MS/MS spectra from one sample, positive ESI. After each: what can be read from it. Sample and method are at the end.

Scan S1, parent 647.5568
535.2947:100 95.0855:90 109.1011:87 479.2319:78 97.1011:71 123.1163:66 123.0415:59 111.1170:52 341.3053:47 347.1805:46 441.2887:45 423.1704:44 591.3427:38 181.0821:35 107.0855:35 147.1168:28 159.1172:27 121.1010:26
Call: Ion formula C39H76NaO5+; adduct and structure open. tR 89.6 min.
Annotated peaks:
  m/z 95.0855 C7H11+
  m/z 97.1011 C7H13+
  m/z 107.0855 C8H11+
  m/z 109.1011 C8H13+
  m/z 111.1170 C8H15+
  m/z 121.1010 C9H13+
  m/z 123.0415 C5H8NaO2+
  m/z 123.1163 C9H15+
  m/z 147.1168 C11H15+
  m/z 159.1172 C12H15+
  m/z 341.3053 C21H41O3+

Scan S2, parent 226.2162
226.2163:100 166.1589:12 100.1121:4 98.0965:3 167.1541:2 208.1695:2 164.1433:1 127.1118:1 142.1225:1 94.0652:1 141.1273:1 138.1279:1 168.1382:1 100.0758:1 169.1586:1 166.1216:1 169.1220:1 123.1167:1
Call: C14H28NO+; most likely C14H27NO as [M+H]+. No structure assigned. tR 89.7 min.
Annotated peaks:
  m/z 94.0652 C6H8N+ (loss of C8H20O)
  m/z 98.0965 C6H12N+ (loss of C8H16O)
  m/z 100.0758 C5H10NO+ (loss of C9H18)
  m/z 100.1121 C6H14N+ (loss of C8H14O)
  m/z 123.1167 C9H15+ (loss of C5H13NO)
  m/z 127.1118 C8H15O+ (loss of C6H13N)
  m/z 138.1279 C9H16N+ (loss of C5H12O)
  m/z 141.1273 C9H17O+ (loss of C5H11N)
  m/z 142.1225 C8H16NO+ (loss of C6H12)
  m/z 164.1433 C11H18N+ (loss of C3H10O)
  m/z 166.1589 C11H20N+ (loss of C3H8O)
  m/z 168.1382 C10H18NO+ (loss of C4H10)
  m/z 226.2163 precursor

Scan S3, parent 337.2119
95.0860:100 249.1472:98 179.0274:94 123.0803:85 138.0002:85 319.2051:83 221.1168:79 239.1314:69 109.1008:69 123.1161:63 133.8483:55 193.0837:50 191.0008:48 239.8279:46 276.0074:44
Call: Ion formula probably C18H29N2O4+. tR 89.8 min.
Annotated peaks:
  m/z 95.0860 C7H11+
  m/z 109.1008 C8H13+
  m/z 123.0803 C8H11O+
  m/z 123.1161 C9H15+
  m/z 221.1168 C13H17O3+ (loss of C5H12N2O)
  m/z 239.1314 C16H17NO+•
  m/z 249.1472 C15H21O3+ (loss of C3H8N2O)

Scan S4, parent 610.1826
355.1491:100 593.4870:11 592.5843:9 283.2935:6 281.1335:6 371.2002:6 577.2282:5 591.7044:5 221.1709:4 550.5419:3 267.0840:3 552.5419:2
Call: Reads as siloxane background ion. A better scan would help confirm this. tR 90.0 min.

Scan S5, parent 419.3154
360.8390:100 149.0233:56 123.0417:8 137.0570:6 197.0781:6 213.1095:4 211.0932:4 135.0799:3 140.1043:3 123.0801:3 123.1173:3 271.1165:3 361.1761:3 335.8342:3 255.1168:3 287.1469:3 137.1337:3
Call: C26H43O4+; most likely C26H42O4 as [M+H]+. No structure assigned. tR 89.7 min.

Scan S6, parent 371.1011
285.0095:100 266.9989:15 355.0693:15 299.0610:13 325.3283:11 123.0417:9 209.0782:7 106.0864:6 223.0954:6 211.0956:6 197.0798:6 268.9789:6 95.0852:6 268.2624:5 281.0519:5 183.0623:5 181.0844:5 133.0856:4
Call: Reads as siloxane background ion. tR 89.7 min.

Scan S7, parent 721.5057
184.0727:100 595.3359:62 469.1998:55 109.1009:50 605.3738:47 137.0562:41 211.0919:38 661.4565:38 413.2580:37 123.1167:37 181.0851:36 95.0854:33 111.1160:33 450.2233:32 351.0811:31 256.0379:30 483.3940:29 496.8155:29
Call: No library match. Formula: undetermined. By mass alone: 123.1167 C9H15+, 111.1160 C8H15+, 109.1009 C8H13+, 95.0854 C7H11+. tR 89.7 min.

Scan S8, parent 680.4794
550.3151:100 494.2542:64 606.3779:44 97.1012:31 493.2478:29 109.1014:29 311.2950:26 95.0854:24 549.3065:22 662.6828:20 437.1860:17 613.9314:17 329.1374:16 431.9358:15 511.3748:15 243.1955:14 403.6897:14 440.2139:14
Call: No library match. Formula: undetermined. By mass alone: 109.1014 C8H13+, 97.1012 C7H13+, 95.0854 C7H11+. tR 90.0 min.

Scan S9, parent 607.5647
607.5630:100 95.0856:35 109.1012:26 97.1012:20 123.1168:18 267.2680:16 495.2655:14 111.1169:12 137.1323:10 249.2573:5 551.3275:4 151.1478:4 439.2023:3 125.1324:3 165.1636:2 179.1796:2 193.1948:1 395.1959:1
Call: C39H75O4+; most likely C39H76O5 as [M+H-H2O]+. No structure assigned. tR 89.9 min.
Annotated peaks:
  m/z 95.0856 C7H11+
  m/z 97.1012 C7H13+
  m/z 109.1012 C8H13+
  m/z 111.1169 C8H15+
  m/z 123.1168 C9H15+
  m/z 125.1324 C9H17+
  m/z 137.1323 C10H17+
  m/z 151.1478 C11H19+
  m/z 165.1636 C12H21+
  m/z 179.1796 C13H23+
  m/z 249.2573 C18H33+
  m/z 267.2680 C18H35O+
  m/z 607.5630 precursor

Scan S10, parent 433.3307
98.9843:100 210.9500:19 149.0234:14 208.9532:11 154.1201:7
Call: Ion formula probably C27H45O4+. A better scan would help confirm this. Much of the strong signal is not assigned to this ion. tR 89.8 min.

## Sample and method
Sample origin: Mus musculus; MERS coronavirus
Mass spectrometer: LTQ Orbitrap Velos
Preparation in this study: MPLEx chloroform/methanol extraction of lung homogenate; lipid (organic) phase analysed by LC-MS/MS on an LTQ Orbitrap Velos, positive mode, HSS T3 column.
This injection: method: lipidomics LC-MS/MS positive mode, LTQ Orbitrap Velos, HSS T3; time: day 7; dose: 5x10^4 pfu; strain: C57BL/6J-hDPP4; material: lung; treatment: icMERS-CoV MA1 infection, 5x10^4 pfu
Title: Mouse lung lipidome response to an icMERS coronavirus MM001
